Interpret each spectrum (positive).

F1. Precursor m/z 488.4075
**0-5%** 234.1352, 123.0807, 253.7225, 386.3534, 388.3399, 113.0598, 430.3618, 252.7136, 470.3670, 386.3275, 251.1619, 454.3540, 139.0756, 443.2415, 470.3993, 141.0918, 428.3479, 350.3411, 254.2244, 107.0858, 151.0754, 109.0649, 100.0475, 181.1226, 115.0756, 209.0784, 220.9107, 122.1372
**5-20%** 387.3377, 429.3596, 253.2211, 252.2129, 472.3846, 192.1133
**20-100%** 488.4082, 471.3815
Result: Losses from the precursor: NH3 to 471.3815. By mass alone: 123.0807 C8H11O+, 113.0598 C6H9O2+. Retention time: 6.0 min.

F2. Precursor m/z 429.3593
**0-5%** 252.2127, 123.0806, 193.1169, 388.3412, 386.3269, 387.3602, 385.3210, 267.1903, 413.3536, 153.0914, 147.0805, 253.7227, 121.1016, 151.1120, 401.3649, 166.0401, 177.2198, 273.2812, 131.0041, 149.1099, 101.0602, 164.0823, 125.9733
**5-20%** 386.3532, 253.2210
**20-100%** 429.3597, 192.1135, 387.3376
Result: Tentative formulas, best first: C26H45N4O+ 0.09. Losses from the precursor: HNCO to 386.3532. By mass alone: 123.0806 C8H11O+. Retention time: 6.0 min.

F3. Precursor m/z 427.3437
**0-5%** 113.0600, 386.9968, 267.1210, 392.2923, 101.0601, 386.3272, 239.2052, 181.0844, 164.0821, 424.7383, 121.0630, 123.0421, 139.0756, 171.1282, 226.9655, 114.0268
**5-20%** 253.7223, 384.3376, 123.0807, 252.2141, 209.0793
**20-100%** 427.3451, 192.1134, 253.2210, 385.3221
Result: Losses from the precursor: HNCO to 384.3376. By mass alone: 123.0807 C8H11O+, 113.0600 C6H9O2+, 101.0601 C5H9O2+. Retention time: 6.0 min.

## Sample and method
Organism: Pseudomonas sp. GV062
Mass spectrometer: Q Exactive
Study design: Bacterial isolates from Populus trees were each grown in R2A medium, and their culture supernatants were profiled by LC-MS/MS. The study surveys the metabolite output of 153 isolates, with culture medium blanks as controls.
This injection: method: C18 reverse phase, positive mode, Q Exactive; strain: Pseudomonas sp. GV062; medium: R2A; extract: methanol-water (1:1); material: culture supernatant
Data set: Populus trees 153 microbial isolates
